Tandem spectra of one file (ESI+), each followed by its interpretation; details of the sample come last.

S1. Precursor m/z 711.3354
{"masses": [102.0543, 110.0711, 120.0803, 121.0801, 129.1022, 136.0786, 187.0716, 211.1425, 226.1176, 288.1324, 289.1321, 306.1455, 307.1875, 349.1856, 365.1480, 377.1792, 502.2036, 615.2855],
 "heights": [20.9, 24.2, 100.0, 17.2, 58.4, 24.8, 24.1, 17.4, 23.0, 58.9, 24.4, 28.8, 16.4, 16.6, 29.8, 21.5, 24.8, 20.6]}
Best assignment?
Low-mass fragments fit 120.0803 C8H10N+, 102.0543 C4H8NO2+. No confident formula. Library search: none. Retention time: 4.0 min.

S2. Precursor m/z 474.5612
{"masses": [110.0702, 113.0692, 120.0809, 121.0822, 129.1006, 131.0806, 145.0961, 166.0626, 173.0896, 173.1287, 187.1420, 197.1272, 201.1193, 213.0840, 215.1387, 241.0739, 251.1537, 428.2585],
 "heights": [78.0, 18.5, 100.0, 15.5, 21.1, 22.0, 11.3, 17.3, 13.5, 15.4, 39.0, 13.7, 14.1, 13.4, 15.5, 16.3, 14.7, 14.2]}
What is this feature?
Low-mass fragments fit 145.0961 C6H13N2O2+, 131.0806 C5H11N2O2+, 120.0809 C8H10N+. No confident formula. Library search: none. Retention time: 4.0 min.

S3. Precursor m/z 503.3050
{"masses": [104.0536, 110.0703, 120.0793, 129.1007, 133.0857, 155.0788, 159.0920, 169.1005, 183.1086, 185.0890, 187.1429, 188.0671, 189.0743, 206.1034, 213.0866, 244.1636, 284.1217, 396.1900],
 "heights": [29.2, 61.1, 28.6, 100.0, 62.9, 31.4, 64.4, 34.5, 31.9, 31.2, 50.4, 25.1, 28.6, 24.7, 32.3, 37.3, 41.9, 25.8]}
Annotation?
Low-mass fragments fit 169.1005 C13H13+. No confident formula. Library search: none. Retention time: 3.7 min.

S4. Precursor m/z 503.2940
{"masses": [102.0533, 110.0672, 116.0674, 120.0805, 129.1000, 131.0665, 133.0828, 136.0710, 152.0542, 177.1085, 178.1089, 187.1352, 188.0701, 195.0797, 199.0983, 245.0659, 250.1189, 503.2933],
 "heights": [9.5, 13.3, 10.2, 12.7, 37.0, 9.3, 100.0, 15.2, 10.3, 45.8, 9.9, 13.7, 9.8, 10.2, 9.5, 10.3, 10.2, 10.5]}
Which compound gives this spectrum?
Low-mass fragments fit 120.0805 C8H10N+, 102.0533 C4H8NO2+. No confident formula. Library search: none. Retention time: 3.6 min.

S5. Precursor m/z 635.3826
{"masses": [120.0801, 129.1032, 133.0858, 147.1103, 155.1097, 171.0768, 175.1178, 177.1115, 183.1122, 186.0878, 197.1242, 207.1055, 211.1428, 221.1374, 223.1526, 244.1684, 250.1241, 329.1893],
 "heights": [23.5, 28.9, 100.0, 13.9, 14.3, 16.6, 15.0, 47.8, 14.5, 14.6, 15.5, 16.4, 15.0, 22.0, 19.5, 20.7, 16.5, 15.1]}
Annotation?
Low-mass fragments fit 129.1032 C6H13N2O+, 120.0801 C8H10N+. No confident formula. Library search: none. Retention time: 4.0 min.

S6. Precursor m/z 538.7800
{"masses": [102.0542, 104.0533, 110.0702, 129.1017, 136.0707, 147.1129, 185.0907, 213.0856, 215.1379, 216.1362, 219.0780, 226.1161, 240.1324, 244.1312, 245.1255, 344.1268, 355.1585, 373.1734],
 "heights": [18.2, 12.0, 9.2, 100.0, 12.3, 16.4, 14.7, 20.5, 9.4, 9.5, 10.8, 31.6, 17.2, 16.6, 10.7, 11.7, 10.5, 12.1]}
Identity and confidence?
Low-mass fragments fit 102.0542 C4H8NO2+. No confident formula. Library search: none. Retention time: 3.8 min.

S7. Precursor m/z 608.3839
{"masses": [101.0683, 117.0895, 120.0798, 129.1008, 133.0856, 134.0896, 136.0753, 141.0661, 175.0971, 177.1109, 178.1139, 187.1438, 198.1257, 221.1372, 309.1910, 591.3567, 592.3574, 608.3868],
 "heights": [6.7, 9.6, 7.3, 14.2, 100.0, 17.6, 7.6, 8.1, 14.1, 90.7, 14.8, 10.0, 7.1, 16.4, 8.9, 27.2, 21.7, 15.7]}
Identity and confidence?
Tentatively HO-PEG13-OH, OCCOCCOCCOCCOCCOCCOCCOCCOCCOCCOCCOCCOCCO (C26H54O14, [M+NH4]+). Retention time: 3.9 min.
Candidates for C26H54O14 [M+NH4]+, with the chance of each: HO-PEG13-OH, OCCOCCOCCOCCOCCOCCOCCOCCOCCOCCOCCOCCOCCO, p=69%; other, p=31%
Fragment ions: 117.0895: C6H13O2+; 133.0856: C6H13O3+; 175.0971: C8H15O4+; 177.1109: C8H17O4+; 198.1257: C14H16N+; 221.1372: C10H21O5+; 309.1910: C14H29O7+; 591.3567: C26H55O14+; 608.3868: C26H58NO14+ precursor

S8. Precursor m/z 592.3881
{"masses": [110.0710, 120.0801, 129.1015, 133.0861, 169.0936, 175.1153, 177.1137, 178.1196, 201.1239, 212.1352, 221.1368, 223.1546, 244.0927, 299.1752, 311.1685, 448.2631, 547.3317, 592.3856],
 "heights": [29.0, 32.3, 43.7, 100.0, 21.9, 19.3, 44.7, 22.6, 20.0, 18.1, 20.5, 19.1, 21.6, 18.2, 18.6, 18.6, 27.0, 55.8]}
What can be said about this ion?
Tentative composition C26H58NO13+. This scan alone may not settle the call. Retention time: 3.8 min.
Fragment ions: 133.0861: C6H13O3+; 221.1368: C10H21O5+; 223.1546: C10H23O5+; 311.1685: C13H27O8+; 547.3317: C24H51O13+; 592.3856: C26H58NO13+ precursor

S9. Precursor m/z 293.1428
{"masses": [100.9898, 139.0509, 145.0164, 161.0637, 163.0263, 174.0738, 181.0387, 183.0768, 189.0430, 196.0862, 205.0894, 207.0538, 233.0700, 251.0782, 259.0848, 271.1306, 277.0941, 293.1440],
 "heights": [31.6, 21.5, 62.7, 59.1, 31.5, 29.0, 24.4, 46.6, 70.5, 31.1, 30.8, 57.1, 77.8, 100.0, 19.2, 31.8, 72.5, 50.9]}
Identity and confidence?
Probably not a sample metabolite as such: calcium adduct ion, CaC15H25O3+. Retention time: 3.8 min.

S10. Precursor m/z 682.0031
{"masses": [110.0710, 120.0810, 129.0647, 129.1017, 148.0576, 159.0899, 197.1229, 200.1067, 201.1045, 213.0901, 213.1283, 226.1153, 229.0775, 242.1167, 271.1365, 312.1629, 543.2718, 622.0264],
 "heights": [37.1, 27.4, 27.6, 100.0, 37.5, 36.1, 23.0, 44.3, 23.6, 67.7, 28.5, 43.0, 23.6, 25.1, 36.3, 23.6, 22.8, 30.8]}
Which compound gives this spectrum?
Low-mass fragments fit 120.0810 C8H10N+. No confident formula. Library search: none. Retention time: 3.7 min.

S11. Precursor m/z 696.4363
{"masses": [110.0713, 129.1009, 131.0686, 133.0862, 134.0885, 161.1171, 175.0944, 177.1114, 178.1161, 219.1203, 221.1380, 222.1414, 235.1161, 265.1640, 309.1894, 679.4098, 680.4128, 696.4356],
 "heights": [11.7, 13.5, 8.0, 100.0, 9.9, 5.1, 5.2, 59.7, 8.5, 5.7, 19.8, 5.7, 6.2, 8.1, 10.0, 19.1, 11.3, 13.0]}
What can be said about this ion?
Best structure, with high confidence: HO-PEG15-OH, OCCOCCOCCOCCOCCOCCOCCOCCOCCOCCOCCOCCOCCOCCOCCO (C30H62O16, [M+NH4]+). This scan alone may not settle the call. Retention time: 4.2 min.
Candidates for C30H62O16 [M+NH4]+, with the chance of each: HO-PEG15-OH, OCCOCCOCCOCCOCCOCCOCCOCCOCCOCCOCCOCCOCCOCCOCCO, p=93%; other, p=7%
Fragment ions: 131.0686: C6H11O3+; 133.0862: C6H13O3+; 161.1171: C8H17O3+; 177.1114: C8H17O4+; 219.1203: C10H19O5+; 221.1380: C10H21O5+; 235.1161: C10H19O6+; 265.1640: C12H25O6+; 309.1894: C14H29O7+; 679.4098: C30H63O16+; 696.4356: C30H66NO16+ precursor

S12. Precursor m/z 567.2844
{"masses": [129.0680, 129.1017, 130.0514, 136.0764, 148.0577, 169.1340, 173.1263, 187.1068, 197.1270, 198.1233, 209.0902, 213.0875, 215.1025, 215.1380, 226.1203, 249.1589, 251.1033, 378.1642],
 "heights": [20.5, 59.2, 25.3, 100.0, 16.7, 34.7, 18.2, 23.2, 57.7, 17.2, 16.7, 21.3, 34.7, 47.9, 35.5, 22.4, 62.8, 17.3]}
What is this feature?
Low-mass fragments fit 169.1340 C9H17N2O+, 136.0764 C8H10NO+. No confident formula. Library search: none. Retention time: 4.0 min.

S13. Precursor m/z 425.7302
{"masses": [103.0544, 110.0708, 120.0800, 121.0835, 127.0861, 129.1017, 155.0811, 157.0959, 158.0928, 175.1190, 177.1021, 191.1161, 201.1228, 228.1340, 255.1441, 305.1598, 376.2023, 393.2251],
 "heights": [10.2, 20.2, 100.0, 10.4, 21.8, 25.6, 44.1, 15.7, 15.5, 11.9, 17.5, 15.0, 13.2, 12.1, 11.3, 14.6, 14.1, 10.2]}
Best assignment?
Low-mass fragments fit 103.0544 C8H7+. No confident formula. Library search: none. Retention time: 3.9 min.

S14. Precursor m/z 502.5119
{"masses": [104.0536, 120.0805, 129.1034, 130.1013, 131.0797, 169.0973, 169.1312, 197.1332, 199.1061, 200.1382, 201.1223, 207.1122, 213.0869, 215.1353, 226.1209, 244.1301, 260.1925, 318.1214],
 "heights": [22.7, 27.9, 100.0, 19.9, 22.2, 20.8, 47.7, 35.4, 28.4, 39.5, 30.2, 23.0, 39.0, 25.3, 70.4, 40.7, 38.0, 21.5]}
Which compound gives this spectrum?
Low-mass fragments fit 131.0797 C5H11N2O2+, 120.0805 C8H10N+. No confident formula. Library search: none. Retention time: 4.0 min.

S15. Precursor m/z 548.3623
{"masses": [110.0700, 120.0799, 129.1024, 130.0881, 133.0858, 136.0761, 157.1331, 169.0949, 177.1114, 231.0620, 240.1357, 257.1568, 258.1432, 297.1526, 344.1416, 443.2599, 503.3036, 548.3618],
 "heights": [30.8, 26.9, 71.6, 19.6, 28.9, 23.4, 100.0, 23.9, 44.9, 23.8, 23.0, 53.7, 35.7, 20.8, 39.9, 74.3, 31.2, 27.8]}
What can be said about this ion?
Precursor loses C2H7N to 503.3036. Low-mass fragments fit 136.0761 C8H10NO+. No confident formula. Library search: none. Retention time: 3.7 min.

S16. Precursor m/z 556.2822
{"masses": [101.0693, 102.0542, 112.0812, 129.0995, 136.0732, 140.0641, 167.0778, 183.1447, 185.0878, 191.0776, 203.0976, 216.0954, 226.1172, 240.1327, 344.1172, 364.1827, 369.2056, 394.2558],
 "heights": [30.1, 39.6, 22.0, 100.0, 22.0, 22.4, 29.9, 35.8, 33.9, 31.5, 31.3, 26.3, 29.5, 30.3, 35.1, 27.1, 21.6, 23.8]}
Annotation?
Low-mass fragments fit 102.0542 C4H8NO2+, 101.0693 C4H9N2O+. No confident formula. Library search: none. Retention time: 3.6 min.

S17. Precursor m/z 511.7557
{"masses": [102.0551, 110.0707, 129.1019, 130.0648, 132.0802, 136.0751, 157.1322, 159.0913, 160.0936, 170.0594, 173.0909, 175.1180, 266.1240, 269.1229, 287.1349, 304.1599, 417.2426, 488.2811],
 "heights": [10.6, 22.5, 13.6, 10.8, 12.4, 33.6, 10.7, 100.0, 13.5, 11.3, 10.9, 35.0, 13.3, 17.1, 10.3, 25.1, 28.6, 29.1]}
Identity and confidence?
Low-mass fragments fit 132.0802 C9H10N+, 130.0648 C9H8N+, 102.0551 C4H8NO2+. No confident formula. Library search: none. Retention time: 3.7 min.

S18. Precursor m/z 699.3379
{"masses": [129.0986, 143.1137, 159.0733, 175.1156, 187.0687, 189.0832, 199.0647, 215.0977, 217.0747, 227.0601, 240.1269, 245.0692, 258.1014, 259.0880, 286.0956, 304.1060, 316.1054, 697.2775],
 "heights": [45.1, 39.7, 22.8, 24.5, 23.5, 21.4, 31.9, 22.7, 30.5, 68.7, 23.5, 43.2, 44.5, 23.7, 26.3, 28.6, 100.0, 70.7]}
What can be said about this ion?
No confident formula. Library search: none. Retention time: 3.7 min.

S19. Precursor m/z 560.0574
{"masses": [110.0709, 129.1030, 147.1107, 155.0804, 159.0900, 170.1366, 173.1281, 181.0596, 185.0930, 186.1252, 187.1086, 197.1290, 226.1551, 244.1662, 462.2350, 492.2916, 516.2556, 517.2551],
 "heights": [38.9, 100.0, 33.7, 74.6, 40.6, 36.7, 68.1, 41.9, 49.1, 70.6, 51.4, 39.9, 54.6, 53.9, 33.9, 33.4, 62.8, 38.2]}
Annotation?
Low-mass fragments fit 129.1030 C6H13N2O+. No confident formula. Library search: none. Retention time: 3.9 min.

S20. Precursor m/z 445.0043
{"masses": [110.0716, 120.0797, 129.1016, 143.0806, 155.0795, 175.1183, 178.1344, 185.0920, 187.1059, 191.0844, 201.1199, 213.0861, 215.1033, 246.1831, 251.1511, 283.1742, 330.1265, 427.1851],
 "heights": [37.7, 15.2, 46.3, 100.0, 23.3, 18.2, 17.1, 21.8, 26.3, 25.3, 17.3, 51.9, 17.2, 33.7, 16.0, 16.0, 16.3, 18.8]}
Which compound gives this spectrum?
No confident formula. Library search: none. Retention time: 4.1 min.

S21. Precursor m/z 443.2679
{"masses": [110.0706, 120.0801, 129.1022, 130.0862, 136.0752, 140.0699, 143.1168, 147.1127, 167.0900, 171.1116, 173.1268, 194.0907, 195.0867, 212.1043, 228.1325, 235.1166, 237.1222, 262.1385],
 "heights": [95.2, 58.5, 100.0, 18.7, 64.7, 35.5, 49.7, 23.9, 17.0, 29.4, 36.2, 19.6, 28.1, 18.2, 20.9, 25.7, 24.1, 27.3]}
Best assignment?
Low-mass fragments fit 120.0801 C8H10N+. No confident formula. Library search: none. Retention time: 3.7 min.

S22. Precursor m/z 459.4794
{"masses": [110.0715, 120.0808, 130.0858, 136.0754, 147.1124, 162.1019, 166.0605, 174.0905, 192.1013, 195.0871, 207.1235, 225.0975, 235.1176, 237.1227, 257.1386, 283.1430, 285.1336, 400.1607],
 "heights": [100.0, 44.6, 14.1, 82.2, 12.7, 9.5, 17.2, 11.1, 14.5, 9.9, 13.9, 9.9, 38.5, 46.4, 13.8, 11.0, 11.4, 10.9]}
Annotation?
Low-mass fragments fit 120.0808 C8H10N+. No confident formula. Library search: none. Retention time: 4.1 min.

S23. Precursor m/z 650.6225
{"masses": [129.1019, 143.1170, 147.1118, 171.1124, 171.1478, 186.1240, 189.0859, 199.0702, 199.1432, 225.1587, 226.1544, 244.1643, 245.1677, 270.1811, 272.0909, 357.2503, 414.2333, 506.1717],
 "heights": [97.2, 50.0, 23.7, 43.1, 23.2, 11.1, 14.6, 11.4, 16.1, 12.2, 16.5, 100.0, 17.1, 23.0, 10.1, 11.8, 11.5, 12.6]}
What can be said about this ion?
Low-mass fragments fit 147.1118 C6H15N2O2+. No confident formula. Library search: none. Retention time: 3.8 min.

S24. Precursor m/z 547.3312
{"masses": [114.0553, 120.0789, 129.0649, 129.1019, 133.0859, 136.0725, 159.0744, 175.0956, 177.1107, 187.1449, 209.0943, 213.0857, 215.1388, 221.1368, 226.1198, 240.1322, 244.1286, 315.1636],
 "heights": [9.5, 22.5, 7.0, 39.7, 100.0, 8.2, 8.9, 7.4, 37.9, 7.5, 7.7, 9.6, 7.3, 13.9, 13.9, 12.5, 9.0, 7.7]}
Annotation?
Low-mass fragments fit 114.0553 C5H8NO2+. No confident formula. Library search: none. Retention time: 3.8 min.

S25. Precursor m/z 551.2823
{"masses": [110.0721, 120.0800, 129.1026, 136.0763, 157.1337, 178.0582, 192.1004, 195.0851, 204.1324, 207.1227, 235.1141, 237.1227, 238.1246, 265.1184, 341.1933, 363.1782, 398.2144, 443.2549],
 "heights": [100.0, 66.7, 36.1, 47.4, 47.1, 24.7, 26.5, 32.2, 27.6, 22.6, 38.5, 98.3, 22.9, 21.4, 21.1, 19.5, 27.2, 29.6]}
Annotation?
Low-mass fragments fit 136.0763 C8H10NO+. No confident formula. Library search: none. Retention time: 3.7 min.

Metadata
Sample origin: Homo sapiens
MS platform: maXis
Material: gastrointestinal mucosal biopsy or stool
Method: aqueous extract, maXis
Dataset: Human dataset
Repository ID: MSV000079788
